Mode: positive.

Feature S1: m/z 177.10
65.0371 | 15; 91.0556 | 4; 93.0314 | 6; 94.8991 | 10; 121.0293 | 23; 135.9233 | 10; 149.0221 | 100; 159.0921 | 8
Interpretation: Reads as inorganic or metal-containing ion. A better scan would help confirm this. Elutes at 12.5 min.

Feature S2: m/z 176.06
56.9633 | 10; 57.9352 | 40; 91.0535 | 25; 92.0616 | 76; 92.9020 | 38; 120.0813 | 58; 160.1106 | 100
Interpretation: Reads as inorganic or metal-containing ion. A better scan would help confirm this. Elutes at 12.5 min.

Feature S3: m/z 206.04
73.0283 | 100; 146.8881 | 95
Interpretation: Reads as inorganic or metal-containing ion. A better scan would help confirm this. Elutes at 12.5 min.

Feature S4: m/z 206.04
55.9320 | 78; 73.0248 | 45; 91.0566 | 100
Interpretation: Reads as inorganic or metal-containing ion. A better scan would help confirm this. Elutes at 12.6 min.

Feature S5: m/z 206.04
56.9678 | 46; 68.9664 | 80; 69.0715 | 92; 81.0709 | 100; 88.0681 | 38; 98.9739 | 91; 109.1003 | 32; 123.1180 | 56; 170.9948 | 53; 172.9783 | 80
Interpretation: Reads as inorganic or metal-containing ion. A better scan would help confirm this. Elutes at 12.6 min.

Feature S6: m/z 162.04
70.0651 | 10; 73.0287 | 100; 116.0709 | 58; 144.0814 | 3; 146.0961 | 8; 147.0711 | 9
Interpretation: No annotation. Elutes at 12.7 min.

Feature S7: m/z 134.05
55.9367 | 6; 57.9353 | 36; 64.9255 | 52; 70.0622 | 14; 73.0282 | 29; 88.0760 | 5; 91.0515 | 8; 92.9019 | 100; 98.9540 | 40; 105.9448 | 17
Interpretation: Reads as inorganic or metal-containing ion. Elutes at 12.7 min.

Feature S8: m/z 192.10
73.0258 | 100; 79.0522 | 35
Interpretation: Reads as inorganic or metal-containing ion. A better scan would help confirm this. Elutes at 12.7 min.

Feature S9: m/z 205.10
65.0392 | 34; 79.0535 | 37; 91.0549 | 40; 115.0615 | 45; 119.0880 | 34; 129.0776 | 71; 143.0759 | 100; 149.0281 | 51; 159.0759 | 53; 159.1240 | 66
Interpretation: No confident match or formula. Elutes at 12.8 min.

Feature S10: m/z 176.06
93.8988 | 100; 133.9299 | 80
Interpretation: Reads as inorganic or metal-containing ion. A better scan would help confirm this. Elutes at 12.9 min.

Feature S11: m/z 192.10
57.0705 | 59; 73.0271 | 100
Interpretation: Reads as inorganic or metal-containing ion. A better scan would help confirm this. Elutes at 12.9 min.

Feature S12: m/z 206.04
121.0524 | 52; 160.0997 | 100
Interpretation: Reads as siloxane background ion. A better scan would help confirm this. Elutes at 13.1 min.

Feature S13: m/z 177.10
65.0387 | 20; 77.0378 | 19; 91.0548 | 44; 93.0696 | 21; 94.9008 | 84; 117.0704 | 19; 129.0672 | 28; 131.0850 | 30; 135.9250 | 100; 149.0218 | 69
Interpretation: Not annotated. Elutes at 13.1 min.

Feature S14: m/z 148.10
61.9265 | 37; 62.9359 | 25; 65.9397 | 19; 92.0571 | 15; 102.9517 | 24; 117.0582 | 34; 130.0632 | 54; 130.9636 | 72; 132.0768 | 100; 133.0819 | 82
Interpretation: Reads as inorganic or metal-containing ion. A better scan would help confirm this. Elutes at 13.1 min.

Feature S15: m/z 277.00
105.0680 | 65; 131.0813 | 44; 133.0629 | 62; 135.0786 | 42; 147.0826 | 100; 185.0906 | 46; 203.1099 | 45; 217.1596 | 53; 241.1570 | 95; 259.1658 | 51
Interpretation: No annotation. Elutes at 13.1 min.

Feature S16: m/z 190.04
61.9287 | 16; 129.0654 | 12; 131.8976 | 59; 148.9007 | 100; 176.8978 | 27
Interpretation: Reads as inorganic or metal-containing ion. A better scan would help confirm this. Elutes at 13.2 min.

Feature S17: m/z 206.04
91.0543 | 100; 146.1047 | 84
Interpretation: Reads as inorganic or metal-containing ion. A better scan would help confirm this. Elutes at 13.2 min.

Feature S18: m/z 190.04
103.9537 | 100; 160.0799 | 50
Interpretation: Reads as inorganic or metal-containing ion. A better scan would help confirm this. Elutes at 13.2 min.

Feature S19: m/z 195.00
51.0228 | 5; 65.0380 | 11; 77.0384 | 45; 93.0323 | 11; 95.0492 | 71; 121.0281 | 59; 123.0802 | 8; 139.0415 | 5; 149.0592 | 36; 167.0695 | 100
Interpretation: Not annotated. Elutes at 13.2 min.

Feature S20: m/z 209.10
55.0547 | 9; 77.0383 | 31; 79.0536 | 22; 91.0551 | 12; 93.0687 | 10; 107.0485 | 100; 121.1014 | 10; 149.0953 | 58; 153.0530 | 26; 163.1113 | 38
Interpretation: Reads as inorganic or metal-containing ion. A better scan would help confirm this. Elutes at 13.2 min.

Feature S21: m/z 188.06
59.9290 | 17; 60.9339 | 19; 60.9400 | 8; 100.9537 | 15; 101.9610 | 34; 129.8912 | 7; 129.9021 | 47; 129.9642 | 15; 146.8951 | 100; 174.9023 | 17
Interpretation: Reads as inorganic or metal-containing ion. Elutes at 13.2 min.

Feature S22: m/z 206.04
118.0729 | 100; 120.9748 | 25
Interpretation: Reads as inorganic or metal-containing ion. A better scan would help confirm this. Elutes at 13.2 min.

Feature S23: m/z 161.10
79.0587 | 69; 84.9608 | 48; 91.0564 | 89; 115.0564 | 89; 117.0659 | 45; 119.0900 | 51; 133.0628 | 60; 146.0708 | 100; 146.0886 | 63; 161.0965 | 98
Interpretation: No confident match or formula. Elutes at 13.3 min.

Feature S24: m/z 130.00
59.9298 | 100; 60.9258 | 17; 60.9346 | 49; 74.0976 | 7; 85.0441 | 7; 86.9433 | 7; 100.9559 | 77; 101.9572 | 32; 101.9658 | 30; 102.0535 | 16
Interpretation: Reads as inorganic or metal-containing ion. Elutes at 13.3 min.

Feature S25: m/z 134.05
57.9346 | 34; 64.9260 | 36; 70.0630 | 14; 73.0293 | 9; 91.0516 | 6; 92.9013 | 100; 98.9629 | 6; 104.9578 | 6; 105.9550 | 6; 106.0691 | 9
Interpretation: Reads as inorganic or metal-containing ion. Elutes at 13.3 min.

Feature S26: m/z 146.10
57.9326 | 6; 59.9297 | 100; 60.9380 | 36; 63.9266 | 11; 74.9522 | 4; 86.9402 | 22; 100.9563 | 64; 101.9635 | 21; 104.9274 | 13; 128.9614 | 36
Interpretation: Reads as inorganic or metal-containing ion. Elutes at 13.3 min.

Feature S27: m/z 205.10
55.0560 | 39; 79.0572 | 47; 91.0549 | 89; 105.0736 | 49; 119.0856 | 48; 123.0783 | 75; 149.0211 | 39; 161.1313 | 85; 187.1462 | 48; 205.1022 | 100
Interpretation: Unknown. Elutes at 13.4 min.

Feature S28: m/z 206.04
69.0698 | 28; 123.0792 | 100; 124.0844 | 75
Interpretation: Reads as inorganic or metal-containing ion. A better scan would help confirm this. Elutes at 13.4 min.

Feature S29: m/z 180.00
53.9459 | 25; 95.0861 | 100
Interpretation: Reads as inorganic or metal-containing ion. A better scan would help confirm this. Elutes at 13.5 min.

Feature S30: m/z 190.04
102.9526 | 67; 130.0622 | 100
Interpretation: Reads as inorganic or metal-containing ion. A better scan would help confirm this. Elutes at 13.5 min.

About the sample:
Organism or sample type: Mus musculus
Acquired on: ABI Sciex 5600 TripleTOF
Preparation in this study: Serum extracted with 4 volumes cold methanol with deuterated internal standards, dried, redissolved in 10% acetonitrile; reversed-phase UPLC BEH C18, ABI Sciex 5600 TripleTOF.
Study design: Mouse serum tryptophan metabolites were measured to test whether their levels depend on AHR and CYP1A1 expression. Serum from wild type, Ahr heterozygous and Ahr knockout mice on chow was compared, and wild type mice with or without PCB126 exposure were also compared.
Treatment: untreated control
Material: serum
Genotype: wild type
Sample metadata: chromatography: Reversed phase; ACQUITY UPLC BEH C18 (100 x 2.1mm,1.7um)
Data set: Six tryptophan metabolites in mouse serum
